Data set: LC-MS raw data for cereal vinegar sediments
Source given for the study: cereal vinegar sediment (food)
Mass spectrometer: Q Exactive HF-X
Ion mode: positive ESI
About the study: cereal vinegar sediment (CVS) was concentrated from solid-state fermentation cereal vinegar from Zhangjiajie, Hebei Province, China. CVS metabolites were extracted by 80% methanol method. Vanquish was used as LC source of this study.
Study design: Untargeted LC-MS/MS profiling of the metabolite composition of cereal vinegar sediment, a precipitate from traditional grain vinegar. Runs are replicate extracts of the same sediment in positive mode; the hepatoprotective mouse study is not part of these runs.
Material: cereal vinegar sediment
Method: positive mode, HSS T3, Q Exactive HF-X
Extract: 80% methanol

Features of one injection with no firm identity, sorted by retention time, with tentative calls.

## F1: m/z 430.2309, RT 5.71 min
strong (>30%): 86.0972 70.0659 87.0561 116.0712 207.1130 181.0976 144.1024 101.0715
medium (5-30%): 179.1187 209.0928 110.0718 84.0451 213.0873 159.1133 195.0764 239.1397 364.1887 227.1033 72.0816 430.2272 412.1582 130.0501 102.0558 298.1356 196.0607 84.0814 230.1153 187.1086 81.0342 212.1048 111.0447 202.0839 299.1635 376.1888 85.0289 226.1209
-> Small ions: 159.1133 C7H15N2O2+, 144.1024 C7H14NO2+, 130.0501 C5H8NO3+, 116.0712 C5H10NO2+, 111.0447 C6H7O2+, 110.0718 C5H8N3+, 102.0558 C4H8NO2+, 101.0715 C4H9N2O+, 87.0561 C3H7N2O+, 86.0972 C5H12N+, 85.0289 C4H5O2+, 84.0814 C5H10N+, 84.0451 C4H6NO+, 81.0342 C5H5O+, 72.0816 C4H10N+, 70.0659 C4H8N+. Possible markers: 110.0718 (histidine immonium), 86.0972 (leucine or isoleucine immonium), 84.0814 (lysine or pipecolate immonium).

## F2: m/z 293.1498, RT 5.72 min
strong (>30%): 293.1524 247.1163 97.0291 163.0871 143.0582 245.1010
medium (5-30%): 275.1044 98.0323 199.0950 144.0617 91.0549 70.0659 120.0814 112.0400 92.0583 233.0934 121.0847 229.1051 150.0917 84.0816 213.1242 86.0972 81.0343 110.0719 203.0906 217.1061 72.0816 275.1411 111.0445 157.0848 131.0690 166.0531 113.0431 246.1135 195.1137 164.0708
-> The ion is C15H21N2O4+. Another ion of the same compound would help confirm this. Confidence 0.91.
Peaks:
- 70.0659 C4H8N+
- 72.0816 C4H10N+
- 81.0343 C5H5O+
- 84.0816 C5H10N+
- 86.0972 C5H12N+
- 91.0549 C7H7+
- 97.0291 C5H5O2+
- 111.0445 C6H7O2+
- 112.0400 C5H6NO2+
- 120.0814 C8H10N+
- 150.0917 C9H12NO+
- 163.0871 C9H11N2O+
- 164.0708 C9H10NO2+
- 195.1137 C10H15N2O2+ loss of C5H6O2
- 213.1242 C10H17N2O3+ loss of C5H4O
- 233.0934 C12H13N2O3+ loss of C3H8O
- 246.1135 C14H16NO3+ loss of CH5NO
- 275.1411 C15H19N2O3+ loss of H2O
- 293.1524 C15H21N2O4+ (precursor)

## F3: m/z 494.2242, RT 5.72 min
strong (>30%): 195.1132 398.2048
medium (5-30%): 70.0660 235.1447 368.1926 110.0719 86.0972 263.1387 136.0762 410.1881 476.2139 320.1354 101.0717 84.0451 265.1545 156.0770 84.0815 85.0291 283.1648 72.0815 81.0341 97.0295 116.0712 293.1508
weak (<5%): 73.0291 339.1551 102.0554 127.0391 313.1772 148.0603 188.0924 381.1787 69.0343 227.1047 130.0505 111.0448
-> Small ions: 156.0770 C6H10N3O2+, 136.0762 C8H10NO+, 116.0712 C5H10NO2+, 110.0719 C5H8N3+, 101.0717 C4H9N2O+, 86.0972 C5H12N+, 85.0291 C4H5O2+, 84.0815 C5H10N+, 84.0451 C4H6NO+, 81.0341 C5H5O+, 72.0815 C4H10N+, 70.0660 C4H8N+. Possible markers: 110.0719 (histidine immonium), 70.0660 (proline immonium). Tentative formulas, best first: C22H32N5O8+, score 0.33.

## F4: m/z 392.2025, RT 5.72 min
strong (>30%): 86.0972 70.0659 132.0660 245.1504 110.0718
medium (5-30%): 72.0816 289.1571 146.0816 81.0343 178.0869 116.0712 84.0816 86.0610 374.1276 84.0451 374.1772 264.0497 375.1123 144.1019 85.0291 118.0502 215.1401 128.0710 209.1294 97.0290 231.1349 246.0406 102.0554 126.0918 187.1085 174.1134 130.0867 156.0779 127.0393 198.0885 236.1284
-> Small ions: 174.1134 C8H16NO3+, 156.0779 C6H10N3O2+, 146.0816 C6H12NO3+, 132.0660 C5H10NO3+, 130.0867 C6H12NO2+, 128.0710 C6H10NO2+, 127.0393 C6H7O3+, 126.0918 C7H12NO+, 118.0502 C4H8NO3+, 116.0712 C5H10NO2+, 110.0718 C5H8N3+, 102.0554 C4H8NO2+, 97.0290 C5H5O2+, 86.0972 C5H12N+, 86.0610 C4H8NO+, 85.0291 C4H5O2+, 84.0816 C5H10N+, 84.0451 C4H6NO+, 81.0343 C5H5O+, 72.0816 C4H10N+, 70.0659 C4H8N+. Possible markers: 110.0718 (histidine immonium), 86.0972 (leucine or isoleucine immonium), 70.0659 (proline immonium). Tentative formulas, best first: C16H30N3O8+, score 0.48.

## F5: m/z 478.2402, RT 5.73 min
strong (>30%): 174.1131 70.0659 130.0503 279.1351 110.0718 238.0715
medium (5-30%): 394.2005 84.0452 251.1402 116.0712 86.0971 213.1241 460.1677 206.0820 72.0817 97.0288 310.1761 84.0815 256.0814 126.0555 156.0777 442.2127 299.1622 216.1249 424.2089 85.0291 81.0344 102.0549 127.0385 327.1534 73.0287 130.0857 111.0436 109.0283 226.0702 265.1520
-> Small ions: 174.1131 C8H16NO3+, 156.0777 C6H10N3O2+, 130.0503 C5H8NO3+, 126.0555 C6H8NO2+, 116.0712 C5H10NO2+, 110.0718 C5H8N3+, 102.0549 C4H8NO2+, 97.0288 C5H5O2+, 86.0971 C5H12N+, 85.0291 C4H5O2+, 84.0815 C5H10N+, 84.0452 C4H6NO+, 81.0344 C5H5O+, 73.0287 C3H5O2+, 72.0817 C4H10N+, 70.0659 C4H8N+. Possible markers: 110.0718 (histidine immonium), 86.0971 (leucine or isoleucine immonium), 84.0815 (lysine or pipecolate immonium).

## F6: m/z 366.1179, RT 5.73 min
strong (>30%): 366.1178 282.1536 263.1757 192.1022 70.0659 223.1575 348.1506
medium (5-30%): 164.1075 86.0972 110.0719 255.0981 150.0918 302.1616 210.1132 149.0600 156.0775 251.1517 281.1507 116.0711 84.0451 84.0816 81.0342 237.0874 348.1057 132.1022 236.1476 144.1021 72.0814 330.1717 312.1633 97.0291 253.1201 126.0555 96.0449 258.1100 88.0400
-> Small ions: 164.1075 C10H14NO+, 156.0775 C6H10N3O2+, 150.0918 C9H12NO+, 144.1021 C7H14NO2+, 132.1022 C6H14NO2+, 126.0555 C6H8NO2+, 116.0711 C5H10NO2+, 110.0719 C5H8N3+, 97.0291 C5H5O2+, 96.0449 C5H6NO+, 88.0400 C3H6NO2+, 86.0972 C5H12N+, 84.0816 C5H10N+, 84.0451 C4H6NO+, 81.0342 C5H5O+, 72.0814 C4H10N+, 70.0659 C4H8N+. Possible markers: 110.0719 (histidine immonium), 86.0972 (leucine or isoleucine immonium), 84.0816 (lysine or pipecolate immonium).

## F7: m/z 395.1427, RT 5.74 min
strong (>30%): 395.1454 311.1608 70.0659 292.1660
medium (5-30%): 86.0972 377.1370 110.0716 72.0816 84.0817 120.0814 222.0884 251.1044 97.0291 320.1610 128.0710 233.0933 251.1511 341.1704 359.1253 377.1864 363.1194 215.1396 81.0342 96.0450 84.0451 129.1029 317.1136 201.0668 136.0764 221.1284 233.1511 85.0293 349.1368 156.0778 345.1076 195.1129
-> Neutral losses: CH4O to 363.1194. Small ions: 156.0778 C6H10N3O2+, 136.0764 C8H10NO+, 129.1029 C6H13N2O+, 128.0710 C6H10NO2+, 120.0814 C8H10N+, 110.0716 C5H8N3+, 97.0291 C5H5O2+, 96.0450 C5H6NO+, 86.0972 C5H12N+, 85.0293 C4H5O2+, 84.0817 C5H10N+, 84.0451 C4H6NO+, 81.0342 C5H5O+, 72.0816 C4H10N+, 70.0659 C4H8N+. Possible markers: 136.0764 (tyrosine immonium), 120.0814 (phenylalanine immonium), 110.0716 (histidine immonium).

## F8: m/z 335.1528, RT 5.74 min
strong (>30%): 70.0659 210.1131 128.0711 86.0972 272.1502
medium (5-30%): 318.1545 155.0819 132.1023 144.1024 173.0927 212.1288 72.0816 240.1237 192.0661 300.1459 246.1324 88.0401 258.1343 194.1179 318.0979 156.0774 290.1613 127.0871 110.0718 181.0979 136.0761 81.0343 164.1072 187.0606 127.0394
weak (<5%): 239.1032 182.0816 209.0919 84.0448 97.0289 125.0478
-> Small ions: 156.0774 C6H10N3O2+, 155.0819 C7H11N2O2+, 144.1024 C7H14NO2+, 136.0761 C8H10NO+, 132.1023 C6H14NO2+, 128.0711 C6H10NO2+, 127.0871 C6H11N2O+, 127.0394 C6H7O3+, 110.0718 C5H8N3+, 88.0401 C3H6NO2+, 86.0972 C5H12N+, 81.0343 C5H5O+, 72.0816 C4H10N+, 70.0659 C4H8N+. Possible markers: 86.0972 (leucine or isoleucine immonium), 70.0659 (proline immonium).

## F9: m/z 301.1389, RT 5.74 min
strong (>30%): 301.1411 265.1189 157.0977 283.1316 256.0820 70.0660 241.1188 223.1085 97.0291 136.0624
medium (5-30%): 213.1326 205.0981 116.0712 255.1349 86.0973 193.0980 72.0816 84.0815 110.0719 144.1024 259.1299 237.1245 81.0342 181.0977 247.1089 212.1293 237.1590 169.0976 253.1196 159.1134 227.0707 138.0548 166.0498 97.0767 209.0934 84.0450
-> Ion formula probably C13H21N2O6+. Confidence 0.84.
Peaks:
- 70.0660 C4H8N+
- 72.0816 C4H10N+
- 81.0342 C5H5O+
- 84.0450 C4H6NO+
- 84.0815 C5H10N+
- 86.0973 C5H12N+
- 97.0291 C5H5O2+
- 97.0767 C5H9N2+
- 116.0712 C5H10NO2+
- 138.0548 C7H8NO2+
- 144.1024 C7H14NO2+
- 157.0977 C7H13N2O2+
- 159.1134 C7H15N2O2+
- 166.0498 C8H8NO3+
- 169.0976 C8H13N2O2+
- 181.0977 C9H13N2O2+
- 193.0980 C10H13N2O2+
- 205.0981 C11H13N2O2+ loss of C2H8O4
- 209.0934 C10H13N2O3+ loss of C3H8O3
- 212.1293 C11H18NO3+ loss of C2H3NO3
- 223.1085 C11H15N2O3+ loss of C2H6O3
- 237.1245 C12H17N2O3+ loss of CH2O2 + H2O
- 241.1188 C11H17N2O4+ loss of C2H4O2
- 247.1089 C13H15N2O3+ loss of 3 H2O
- 253.1196 C12H17N2O4+ loss of CH4O2
- 255.1349 C12H19N2O4+ loss of CH2O2
- 256.0820 C11H14NO6+ loss of C2H7N
- 259.1299 C11H19N2O5+ loss of C2H2O
- 265.1189 C13H17N2O4+ loss of 2 H2O
- 301.1411 C13H21N2O6+ (precursor)

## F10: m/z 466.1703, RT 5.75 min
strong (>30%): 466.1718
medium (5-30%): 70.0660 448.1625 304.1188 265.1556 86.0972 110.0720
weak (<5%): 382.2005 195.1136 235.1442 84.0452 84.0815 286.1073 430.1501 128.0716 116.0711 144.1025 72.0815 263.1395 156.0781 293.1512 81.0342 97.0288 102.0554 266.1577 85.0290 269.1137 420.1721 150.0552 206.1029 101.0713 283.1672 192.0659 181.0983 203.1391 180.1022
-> Ion formula probably C22H28NO10+. Confidence 0.56.
Peaks:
- 70.0660 C4H8N+
- 72.0815 C4H10N+
- 81.0342 C5H5O+
- 84.0452 C4H6NO+
- 84.0815 C5H10N+
- 85.0290 C4H5O2+
- 86.0972 C5H12N+
- 97.0288 C5H5O2+
- 102.0554 C4H8NO2+
- 116.0711 C5H10NO2+
- 128.0716 C6H10NO2+
- 144.1025 C7H14NO2+
- 150.0552 C8H8NO2+
- 180.1022 C10H14NO2+
- 192.0659 C10H10NO3+
- 206.1029 C8H16NO5+
- 304.1188 C16H18NO5+
- 430.1501 C22H24NO8+ loss of 2 H2O
- 448.1625 C22H26NO9+ loss of H2O
- 466.1718 C22H28NO10+ (precursor)

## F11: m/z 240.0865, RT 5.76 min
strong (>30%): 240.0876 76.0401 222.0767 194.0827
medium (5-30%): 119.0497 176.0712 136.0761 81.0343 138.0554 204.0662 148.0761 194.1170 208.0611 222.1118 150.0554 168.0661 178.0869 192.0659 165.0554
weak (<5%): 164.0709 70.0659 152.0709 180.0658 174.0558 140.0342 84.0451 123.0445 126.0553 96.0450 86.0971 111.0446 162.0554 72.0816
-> Ion C11H14NO5+, likely [M+H]+ of C11H13NO5; structure open. Confidence 0.86.
Peaks:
- 70.0659 C4H8N+
- 76.0401 C2H6NO2+
- 81.0343 C5H5O+
- 84.0451 C4H6NO+
- 119.0497 C8H7O+
- 123.0445 C7H7O2+
- 136.0761 C8H10NO+
- 138.0554 C7H8NO2+
- 140.0342 C6H6NO3+
- 148.0761 C9H10NO+ loss of C2H4O4
- 150.0554 C8H8NO2+ loss of C3H6O3
- 152.0709 C8H10NO2+ loss of C3H4O3
- 164.0709 C9H10NO2+ loss of C2H4O3
- 165.0554 C9H9O3+ loss of C2H5NO2
- 168.0661 C8H10NO3+ loss of C3H4O2
- 174.0558 C10H8NO2+ loss of CH6O3
- 176.0712 C10H10NO2+ loss of CH2O2 + H2O
- 178.0869 C10H12NO2+ loss of CH2O3
- 180.0658 C9H10NO3+ loss of C2H4O2
- 192.0659 C10H10NO3+ loss of CH4O2
- 194.0827 C10H12NO3+ loss of CH2O2
- 204.0662 C11H10NO3+ loss of 2 H2O
- 208.0611 C10H10NO4+ loss of CH4O
- 222.0767 C11H12NO4+ loss of H2O
- 240.0876 C11H14NO5+ (precursor)

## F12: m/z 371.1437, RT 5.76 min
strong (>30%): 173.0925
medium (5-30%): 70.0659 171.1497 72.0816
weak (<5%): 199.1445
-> Small ions: 173.0925 C7H13N2O3+, 171.1497 C9H19N2O+, 72.0816 C4H10N+, 70.0659 C4H8N+. Possible markers: 70.0659 (proline immonium). Tentative formulas, best first: C16H23N2O8+, score 0.14.

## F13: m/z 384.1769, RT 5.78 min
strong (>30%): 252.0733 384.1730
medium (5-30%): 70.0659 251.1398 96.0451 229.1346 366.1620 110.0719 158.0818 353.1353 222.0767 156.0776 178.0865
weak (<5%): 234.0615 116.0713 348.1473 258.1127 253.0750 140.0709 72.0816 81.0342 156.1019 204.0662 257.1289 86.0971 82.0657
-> Small ions: 158.0818 C7H12NO3+, 156.0776 C6H10N3O2+, 110.0719 C5H8N3+, 96.0451 C5H6NO+, 70.0659 C4H8N+.

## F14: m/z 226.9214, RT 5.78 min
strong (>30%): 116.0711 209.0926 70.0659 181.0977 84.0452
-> Not annotated.

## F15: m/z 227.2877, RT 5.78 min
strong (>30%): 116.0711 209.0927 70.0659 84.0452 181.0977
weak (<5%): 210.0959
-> No annotation.

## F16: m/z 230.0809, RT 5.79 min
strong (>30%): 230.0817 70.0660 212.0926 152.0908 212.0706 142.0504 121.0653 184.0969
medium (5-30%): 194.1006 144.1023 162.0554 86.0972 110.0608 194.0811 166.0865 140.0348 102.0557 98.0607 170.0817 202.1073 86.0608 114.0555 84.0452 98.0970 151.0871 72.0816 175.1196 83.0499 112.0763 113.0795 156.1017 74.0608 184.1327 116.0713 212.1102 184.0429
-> Ion formula probably C13H12NO3+.
